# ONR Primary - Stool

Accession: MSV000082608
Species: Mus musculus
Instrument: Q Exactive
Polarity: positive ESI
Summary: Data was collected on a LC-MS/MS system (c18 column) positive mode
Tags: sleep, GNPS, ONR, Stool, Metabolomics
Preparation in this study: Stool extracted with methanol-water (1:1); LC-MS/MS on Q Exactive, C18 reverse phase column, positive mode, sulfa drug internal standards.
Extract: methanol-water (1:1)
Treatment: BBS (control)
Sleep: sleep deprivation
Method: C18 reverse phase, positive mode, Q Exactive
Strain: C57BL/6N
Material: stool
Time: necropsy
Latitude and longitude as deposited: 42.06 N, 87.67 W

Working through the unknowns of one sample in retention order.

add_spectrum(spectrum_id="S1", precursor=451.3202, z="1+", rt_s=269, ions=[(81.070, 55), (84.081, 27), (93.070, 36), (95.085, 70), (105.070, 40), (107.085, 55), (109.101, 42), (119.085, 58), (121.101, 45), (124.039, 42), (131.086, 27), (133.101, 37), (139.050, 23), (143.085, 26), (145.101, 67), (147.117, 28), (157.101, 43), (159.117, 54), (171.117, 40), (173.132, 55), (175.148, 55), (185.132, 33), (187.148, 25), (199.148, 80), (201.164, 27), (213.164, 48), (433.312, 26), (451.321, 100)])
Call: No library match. No confident formula. By mass alone: 173.132 C13H17+, 171.117 C13H15+, 159.117 C12H15+, 157.101 C12H13+, 147.117 C11H15+, 145.101 C11H13+, 143.085 C11H11+, 139.050 C6H7N2O2+, 133.101 C10H13+, 131.086 C10H11+, 124.039 C6H6NO2+, 121.101 C9H13+, 119.085 C9H11+, 109.101 C8H13+, 107.085 C8H11+, 105.070 C8H9+, 95.085 C7H11+, 93.070 C7H9+, 84.081 C5H10N+, 81.070 C6H9+.

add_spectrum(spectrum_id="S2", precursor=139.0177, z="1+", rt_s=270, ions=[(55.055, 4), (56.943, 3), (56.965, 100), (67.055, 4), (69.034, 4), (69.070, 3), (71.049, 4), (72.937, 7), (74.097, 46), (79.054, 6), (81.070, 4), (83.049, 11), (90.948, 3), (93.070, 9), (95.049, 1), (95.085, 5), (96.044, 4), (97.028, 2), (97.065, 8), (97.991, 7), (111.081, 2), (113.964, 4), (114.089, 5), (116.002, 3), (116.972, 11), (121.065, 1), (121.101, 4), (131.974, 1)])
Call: Reads as inorganic or metal-containing ion. This scan alone may not settle the call.

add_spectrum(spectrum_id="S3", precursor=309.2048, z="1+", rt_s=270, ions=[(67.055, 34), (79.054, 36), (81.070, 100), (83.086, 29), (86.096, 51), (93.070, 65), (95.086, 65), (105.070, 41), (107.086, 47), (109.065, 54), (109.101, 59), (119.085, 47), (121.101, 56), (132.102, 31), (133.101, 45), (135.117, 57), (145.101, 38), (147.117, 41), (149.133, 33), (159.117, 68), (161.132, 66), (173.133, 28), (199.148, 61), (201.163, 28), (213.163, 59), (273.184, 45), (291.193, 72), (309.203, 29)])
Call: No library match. No confident formula. Mass differences fit 2 H2O to 273.184. By mass alone: 173.133 C13H17+, 161.132 C12H17+, 159.117 C12H15+, 149.133 C11H17+, 147.117 C11H15+, 145.101 C11H13+, 135.117 C10H15+, 133.101 C10H13+, 132.102 C6H14NO2+, 121.101 C9H13+, 119.085 C9H11+, 109.101 C8H13+, 107.086 C8H11+, 105.070 C8H9+, 95.086 C7H11+, 93.070 C7H9+, 86.096 C5H12N+, 83.086 C6H11+, 81.070 C6H9+, 79.054 C6H7+, 67.055 C5H7+.

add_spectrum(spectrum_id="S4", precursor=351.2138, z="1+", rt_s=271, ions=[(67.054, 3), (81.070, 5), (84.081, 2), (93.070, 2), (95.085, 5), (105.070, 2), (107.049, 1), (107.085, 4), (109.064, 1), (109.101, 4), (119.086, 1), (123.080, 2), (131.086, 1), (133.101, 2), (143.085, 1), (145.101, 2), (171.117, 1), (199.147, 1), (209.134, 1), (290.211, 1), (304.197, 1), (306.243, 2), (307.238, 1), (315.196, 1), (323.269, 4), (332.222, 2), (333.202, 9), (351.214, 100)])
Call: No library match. No confident formula. By mass alone: 171.117 C13H15+, 145.101 C11H13+, 143.085 C11H11+, 133.101 C10H13+, 131.086 C10H11+, 119.086 C9H11+, 109.101 C8H13+, 107.085 C8H11+, 107.049 C7H7O+, 105.070 C8H9+, 95.085 C7H11+, 93.070 C7H9+, 84.081 C5H10N+, 81.070 C6H9+, 67.054 C5H7+.

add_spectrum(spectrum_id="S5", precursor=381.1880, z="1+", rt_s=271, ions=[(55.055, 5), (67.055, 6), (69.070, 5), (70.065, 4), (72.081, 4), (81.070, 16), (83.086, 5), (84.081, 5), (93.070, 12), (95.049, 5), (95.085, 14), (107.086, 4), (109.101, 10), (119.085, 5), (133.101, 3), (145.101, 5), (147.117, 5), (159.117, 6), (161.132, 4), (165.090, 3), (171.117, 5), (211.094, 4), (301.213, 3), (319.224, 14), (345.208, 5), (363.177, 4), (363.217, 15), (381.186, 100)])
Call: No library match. No confident formula. Mass differences fit H2O to 363.177. By mass alone: 171.117 C13H15+, 161.132 C12H17+, 159.117 C12H15+, 147.117 C11H15+, 145.101 C11H13+, 133.101 C10H13+, 119.085 C9H11+, 109.101 C8H13+, 107.086 C8H11+, 95.085 C7H11+, 95.049 C6H7O+, 93.070 C7H9+, 84.081 C5H10N+, 83.086 C6H11+, 81.070 C6H9+, 72.081 C4H10N+, 70.065 C4H8N+, 69.070 C5H9+, 67.055 C5H7+, 55.055 C4H7+.

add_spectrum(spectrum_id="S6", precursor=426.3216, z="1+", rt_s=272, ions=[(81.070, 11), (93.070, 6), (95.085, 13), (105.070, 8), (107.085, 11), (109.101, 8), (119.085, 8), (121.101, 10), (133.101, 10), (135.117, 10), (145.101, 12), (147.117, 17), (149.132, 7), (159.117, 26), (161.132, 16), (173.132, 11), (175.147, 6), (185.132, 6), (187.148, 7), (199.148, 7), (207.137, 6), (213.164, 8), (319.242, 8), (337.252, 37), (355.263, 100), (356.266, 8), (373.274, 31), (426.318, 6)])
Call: [M+NH4]+ of C24H40O5, probably Muricholic acid, CC(CCC(=O)O)C1CCC2C3C(O)C(O)C4CC(O)CCC4(C)C3CCC12C.
Assigned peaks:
  81.070 = C6H9+
  93.070 = C7H9+
  95.085 = C7H11+
  105.070 = C8H9+
  107.085 = C8H11+
  109.101 = C8H13+
  119.085 = C9H11+
  121.101 = C9H13+
  133.101 = C10H13+
  135.117 = C10H15+
  145.101 = C11H13+
  147.117 = C11H15+
  149.132 = C11H17+
  159.117 = C12H15+
  161.132 = C12H17+
  173.132 = C13H17+
  175.147 = C13H19+
  185.132 = C14H17+
  187.148 = C14H19+
  199.148 = C15H19+
  207.137 = C13H19O2+
  213.164 = C16H21+
  337.252 = C24H33O+ (H11NO4 lost)
  355.263 = C24H35O2+ (H9NO3 lost)
  373.274 = C24H37O3+ (2 H2O + NH3 lost)
  426.318 = C24H44NO5+ precursor
Possible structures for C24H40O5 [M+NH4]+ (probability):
  Muricholic acid, CC(CCC(=O)O)C1CCC2C3C(O)C(O)C4CC(O)CCC4(C)C3CCC12C 0.73
  CC(CCC(=O)O)C1CCC2C3C(O)CC4CC(O)CCC4(C)C3C(O)CC12C 0.05
  other 0.22

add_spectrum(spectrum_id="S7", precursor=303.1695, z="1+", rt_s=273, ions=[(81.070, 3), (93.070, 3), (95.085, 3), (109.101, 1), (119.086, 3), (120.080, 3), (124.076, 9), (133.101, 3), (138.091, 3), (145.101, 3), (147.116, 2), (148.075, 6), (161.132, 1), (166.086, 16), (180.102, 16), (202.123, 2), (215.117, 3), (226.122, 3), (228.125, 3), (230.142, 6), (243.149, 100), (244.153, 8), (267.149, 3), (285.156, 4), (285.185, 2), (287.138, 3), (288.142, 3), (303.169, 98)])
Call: [M+H]+ of C17H22N2O3; a weak lead is CCC1=C(C)C(=O)NC1=Cc1[nH]c(C)c(CCC(=O)O)c1C or something close to it.
Assigned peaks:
  124.076 = C7H10NO+
  148.075 = C9H10NO+
  166.086 = C9H12NO2+
  180.102 = C10H14NO2+
  243.149 = C15H19N2O+ (C2H4O2 lost)
  303.169 = C17H23N2O3+ precursor
Possible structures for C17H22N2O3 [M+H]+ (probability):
  CCC1=C(C)C(=O)NC1=Cc1[nH]c(C)c(CCC(=O)O)c1C 0.29
  CCC1=C(CC)C(=Cc2[nH]cc(CCC(=O)O)c2C)NC1=O 0.05
  CCC1=C(C)C(=O)NC1=Cc1cc(C)c(CCCC(=O)O)[nH]1 0.04
  other 0.62

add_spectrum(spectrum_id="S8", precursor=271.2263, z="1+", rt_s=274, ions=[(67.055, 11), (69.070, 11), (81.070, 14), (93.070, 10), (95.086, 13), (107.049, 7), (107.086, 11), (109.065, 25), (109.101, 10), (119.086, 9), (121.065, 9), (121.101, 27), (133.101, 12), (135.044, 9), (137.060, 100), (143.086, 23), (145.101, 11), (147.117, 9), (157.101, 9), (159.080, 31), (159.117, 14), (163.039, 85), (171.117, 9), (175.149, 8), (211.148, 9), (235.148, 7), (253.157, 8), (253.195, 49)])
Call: Best ion formula, uncertain: C16H31O3+. This ion alone may not settle the call.

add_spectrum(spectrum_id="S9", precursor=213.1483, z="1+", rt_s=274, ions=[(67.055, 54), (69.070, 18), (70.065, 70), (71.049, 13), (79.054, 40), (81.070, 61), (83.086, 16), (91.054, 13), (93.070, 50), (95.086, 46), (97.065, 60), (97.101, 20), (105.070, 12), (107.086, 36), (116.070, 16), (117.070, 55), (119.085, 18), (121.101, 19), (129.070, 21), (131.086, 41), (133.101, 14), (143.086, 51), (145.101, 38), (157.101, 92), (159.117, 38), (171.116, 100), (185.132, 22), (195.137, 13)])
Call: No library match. No confident formula. Mass differences fit H2O to 195.137, 3 H2O to 159.117. By mass alone: 121.101 C9H13+, 107.086 C8H11+, 97.101 C7H13+, 97.065 C6H9O+, 95.086 C7H11+, 93.070 C7H9+, 83.086 C6H11+, 81.070 C6H9+, 79.054 C6H7+, 71.049 C4H7O+, 69.070 C5H9+, 67.055 C5H7+.

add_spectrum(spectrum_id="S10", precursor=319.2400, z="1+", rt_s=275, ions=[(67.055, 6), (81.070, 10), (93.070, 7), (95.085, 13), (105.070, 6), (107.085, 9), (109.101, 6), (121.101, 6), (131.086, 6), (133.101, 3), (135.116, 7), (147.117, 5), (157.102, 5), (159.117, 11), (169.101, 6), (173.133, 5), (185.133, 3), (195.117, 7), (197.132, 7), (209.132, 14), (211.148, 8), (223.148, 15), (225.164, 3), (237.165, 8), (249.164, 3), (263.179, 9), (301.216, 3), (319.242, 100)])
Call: Best ion formula, uncertain: C24H31+. This scan alone may not settle the call.
Assigned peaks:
  67.055 = C5H7+
  81.070 = C6H9+
  93.070 = C7H9+
  95.085 = C7H11+
  105.070 = C8H9+
  107.085 = C8H11+
  109.101 = C8H13+
  121.101 = C9H13+
  131.086 = C10H11+
  133.101 = C10H13+
  135.116 = C10H15+
  147.117 = C11H15+
  157.102 = C12H13+
  159.117 = C12H15+
  169.101 = C13H13+
  173.133 = C13H17+
  195.117 = C15H15+
  197.132 = C15H17+
  209.132 = C16H17+
  211.148 = C16H19+
  223.148 = C17H19+ (C7H12 lost)
  225.164 = C17H21+ (C7H10 lost)
  249.164 = C19H21+ (C5H10 lost)
  263.179 = C20H23+ (C4H8 lost)
  319.242 = C24H31+ precursor

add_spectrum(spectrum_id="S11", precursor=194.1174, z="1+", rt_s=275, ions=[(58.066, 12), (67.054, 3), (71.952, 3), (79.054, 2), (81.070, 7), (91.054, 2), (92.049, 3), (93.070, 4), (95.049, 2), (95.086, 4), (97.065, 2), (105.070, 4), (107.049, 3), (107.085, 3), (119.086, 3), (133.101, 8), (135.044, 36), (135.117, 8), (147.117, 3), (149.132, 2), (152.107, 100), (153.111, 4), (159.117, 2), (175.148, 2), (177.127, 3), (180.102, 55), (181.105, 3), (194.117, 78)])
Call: Best ion formula, uncertain: C11H16NO2+.
Assigned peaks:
  58.066 = C3H8N+
  81.070 = C6H9+
  93.070 = C7H9+
  133.101 = C10H13+ (CH3NO2 lost)
  135.044 = C8H7O2+ (C3H9N lost)
  135.117 = C10H15+ (CHNO2 lost)
  152.107 = C9H14NO+ (C2H2O lost)
  180.102 = C10H14NO2+ (CH2 lost)
  194.117 = C11H16NO2+ precursor

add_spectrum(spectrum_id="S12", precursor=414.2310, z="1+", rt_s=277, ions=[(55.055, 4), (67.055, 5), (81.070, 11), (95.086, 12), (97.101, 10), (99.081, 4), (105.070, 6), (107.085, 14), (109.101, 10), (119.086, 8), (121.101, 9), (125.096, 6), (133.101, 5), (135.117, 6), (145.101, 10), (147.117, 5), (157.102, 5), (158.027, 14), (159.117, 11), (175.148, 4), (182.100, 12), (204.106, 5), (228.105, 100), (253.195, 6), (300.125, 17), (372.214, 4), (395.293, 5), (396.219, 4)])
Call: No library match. Tentative formulas, best first: C21H36NO5S+ (97% of fragment height). The first would be C21H35NO5S as [M+H]+. Under C21H36NO5S+: peaks explained: 300.125 C14H22NO4S+, 253.195 C19H25+, 228.105 C11H18NO2S+, 204.106 C9H18NO2S+, 182.100 C10H16NS+, 175.148 C13H19+, 159.117 C12H15+, 158.027 C6H8NO2S+, 157.102 C12H13+, 147.117 C11H15+, 145.101 C11H13+, 135.117 C10H15+, 133.101 C10H13+, 125.096 C8H13O+, 121.101 C9H13+, 119.086 C9H11+, 109.101 C8H13+, 107.085 C8H11+, 105.070 C8H9+, 99.081 C6H11O+, 97.101 C7H13+, 95.086 C7H11+, 81.070 C6H9+, 67.055 C5H7+, 55.055 C4H7+.

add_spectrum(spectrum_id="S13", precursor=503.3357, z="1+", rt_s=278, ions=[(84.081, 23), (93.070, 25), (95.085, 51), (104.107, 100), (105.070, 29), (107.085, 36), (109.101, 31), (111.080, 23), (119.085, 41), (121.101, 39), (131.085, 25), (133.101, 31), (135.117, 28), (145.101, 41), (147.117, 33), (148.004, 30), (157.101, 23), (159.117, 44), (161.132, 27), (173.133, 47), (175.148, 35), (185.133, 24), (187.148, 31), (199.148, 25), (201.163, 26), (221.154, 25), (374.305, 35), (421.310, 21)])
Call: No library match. No confident formula. By mass alone: 173.133 C13H17+, 161.132 C12H17+, 159.117 C12H15+, 157.101 C12H13+, 147.117 C11H15+, 145.101 C11H13+, 135.117 C10H15+, 133.101 C10H13+, 131.085 C10H11+, 121.101 C9H13+, 119.085 C9H11+, 111.080 C7H11O+, 109.101 C8H13+, 107.085 C8H11+, 105.070 C8H9+, 104.107 C5H14NO+, 95.085 C7H11+, 93.070 C7H9+, 84.081 C5H10N+.

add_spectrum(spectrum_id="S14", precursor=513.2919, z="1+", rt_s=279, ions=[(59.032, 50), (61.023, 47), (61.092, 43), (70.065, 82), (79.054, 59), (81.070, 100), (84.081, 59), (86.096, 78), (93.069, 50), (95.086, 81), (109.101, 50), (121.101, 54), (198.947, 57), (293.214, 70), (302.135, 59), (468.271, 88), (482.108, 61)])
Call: Best ion formula, uncertain: C27H42N2NaO6+. This ion alone may not settle the call.
Assigned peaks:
  70.065 = C4H8N+
  79.054 = C6H7+
  81.070 = C6H9+
  84.081 = C5H10N+
  86.096 = C5H12N+
  93.069 = C7H9+
  95.086 = C7H11+
  109.101 = C8H13+
  121.101 = C9H13+
  293.214 = C21H27N+•
  302.135 = C15H21NNaO4+
  468.271 = C26H39NNaO5+ (CH3NO lost)

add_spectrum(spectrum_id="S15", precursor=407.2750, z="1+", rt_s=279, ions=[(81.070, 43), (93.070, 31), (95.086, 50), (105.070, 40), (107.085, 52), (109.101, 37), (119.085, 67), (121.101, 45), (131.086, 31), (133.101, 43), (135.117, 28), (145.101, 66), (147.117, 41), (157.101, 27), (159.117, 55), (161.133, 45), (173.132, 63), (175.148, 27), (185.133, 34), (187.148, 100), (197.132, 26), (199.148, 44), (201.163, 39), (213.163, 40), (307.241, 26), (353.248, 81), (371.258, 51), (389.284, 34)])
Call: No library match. No confident formula. By mass alone: 173.132 C13H17+, 161.133 C12H17+, 159.117 C12H15+, 157.101 C12H13+, 147.117 C11H15+, 145.101 C11H13+, 135.117 C10H15+, 133.101 C10H13+, 131.086 C10H11+, 121.101 C9H13+, 119.085 C9H11+, 109.101 C8H13+, 107.085 C8H11+, 105.070 C8H9+, 95.086 C7H11+, 93.070 C7H9+, 81.070 C6H9+.

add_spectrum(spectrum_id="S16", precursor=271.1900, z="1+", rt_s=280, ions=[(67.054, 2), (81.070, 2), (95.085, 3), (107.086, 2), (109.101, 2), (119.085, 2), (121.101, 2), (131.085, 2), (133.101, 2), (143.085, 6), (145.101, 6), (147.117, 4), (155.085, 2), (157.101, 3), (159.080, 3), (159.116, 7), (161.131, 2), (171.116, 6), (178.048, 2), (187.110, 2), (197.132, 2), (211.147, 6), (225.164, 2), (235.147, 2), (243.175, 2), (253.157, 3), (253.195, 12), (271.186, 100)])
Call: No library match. No confident formula. By mass alone: 121.101 C9H13+, 109.101 C8H13+, 107.086 C8H11+, 95.085 C7H11+, 81.070 C6H9+, 67.054 C5H7+.

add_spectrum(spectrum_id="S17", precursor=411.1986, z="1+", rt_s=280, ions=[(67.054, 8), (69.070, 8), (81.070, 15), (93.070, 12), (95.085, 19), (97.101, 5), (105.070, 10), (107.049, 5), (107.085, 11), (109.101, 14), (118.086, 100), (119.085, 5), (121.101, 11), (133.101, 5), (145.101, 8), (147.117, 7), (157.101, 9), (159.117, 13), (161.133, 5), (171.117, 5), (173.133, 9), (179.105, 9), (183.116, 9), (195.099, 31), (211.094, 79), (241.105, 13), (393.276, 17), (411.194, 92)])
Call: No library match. No confident formula. By mass alone: 173.133 C13H17+, 159.117 C12H15+, 157.101 C12H13+, 147.117 C11H15+, 145.101 C11H13+, 121.101 C9H13+, 119.085 C9H11+, 118.086 C5H12NO2+, 109.101 C8H13+, 107.085 C8H11+, 105.070 C8H9+, 97.101 C7H13+, 95.085 C7H11+, 93.070 C7H9+, 81.070 C6H9+, 69.070 C5H9+, 67.054 C5H7+.

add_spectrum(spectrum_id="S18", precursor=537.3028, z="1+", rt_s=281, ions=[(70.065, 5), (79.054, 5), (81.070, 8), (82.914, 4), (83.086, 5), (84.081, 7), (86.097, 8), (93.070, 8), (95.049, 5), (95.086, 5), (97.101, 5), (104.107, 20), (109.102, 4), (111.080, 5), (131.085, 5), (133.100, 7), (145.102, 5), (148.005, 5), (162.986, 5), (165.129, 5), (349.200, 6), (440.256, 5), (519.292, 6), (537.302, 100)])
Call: Best ion formula, uncertain: C28H42N4NaO5+. This ion alone may not settle the call.
Assigned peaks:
  70.065 = C4H8N+
  79.054 = C6H7+
  81.070 = C6H9+
  83.086 = C6H11+
  84.081 = C5H10N+
  86.097 = C5H12N+
  93.070 = C7H9+
  95.049 = C6H7O+
  95.086 = C7H11+
  97.101 = C7H13+
  104.107 = C5H14NO+
  109.102 = C8H13+
  111.080 = C7H11O+
  131.085 = C10H11+
  133.100 = C10H13+
  145.102 = C11H13+
  519.292 = C28H40N4NaO4+ (H2O lost)
  537.302 = C28H42N4NaO5+ precursor

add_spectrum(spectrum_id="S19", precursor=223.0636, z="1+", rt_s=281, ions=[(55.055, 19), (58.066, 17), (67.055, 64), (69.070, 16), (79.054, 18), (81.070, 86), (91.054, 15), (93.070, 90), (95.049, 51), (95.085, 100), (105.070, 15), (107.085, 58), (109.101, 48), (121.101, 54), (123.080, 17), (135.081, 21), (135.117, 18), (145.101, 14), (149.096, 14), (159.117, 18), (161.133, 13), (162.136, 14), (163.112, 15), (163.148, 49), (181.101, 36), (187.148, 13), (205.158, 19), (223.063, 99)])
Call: Reads as inorganic or metal-containing ion. This scan alone may not settle the call.
